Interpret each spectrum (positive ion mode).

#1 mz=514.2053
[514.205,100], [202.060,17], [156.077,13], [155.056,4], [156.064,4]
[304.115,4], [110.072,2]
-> Fragments with one fitting formula: 156.077 C6H10N3O2+, 110.072 C5H8N3+. Candidate ion formulas, none certain: C23H28N7O7+ (score 0.13, explains 100%). RT = 2.1 min

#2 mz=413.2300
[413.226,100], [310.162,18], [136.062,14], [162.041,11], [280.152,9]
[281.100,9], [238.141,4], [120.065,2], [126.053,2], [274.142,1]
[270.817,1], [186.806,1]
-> Fragments with one fitting formula: 162.041 C6H4N5O+, 136.062 C5H6N5+, 120.065 C4H10NO3+. Possible markers: 136.062 (protonated adenine). RT = 1.7 min

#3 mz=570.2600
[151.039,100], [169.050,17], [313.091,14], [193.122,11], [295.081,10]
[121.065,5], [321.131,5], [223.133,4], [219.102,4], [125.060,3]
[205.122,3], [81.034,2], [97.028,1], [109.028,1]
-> Fragments with one fitting formula: 169.050 C8H9O4+. Candidate ion formulas, none certain: C24H46NO10P2+ (score 0.45, explains 100%). RT = 2.6 min

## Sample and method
Source: Cucumis melo
MS platform: Q Exactive
Study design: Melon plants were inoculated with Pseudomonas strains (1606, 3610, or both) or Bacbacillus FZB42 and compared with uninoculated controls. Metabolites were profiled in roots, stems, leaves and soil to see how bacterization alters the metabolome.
Sample: material: stem 1; treatment: Pseudomonas 1606 and 3610 together
Study: bacterized plants
Tags: Bacterized plants
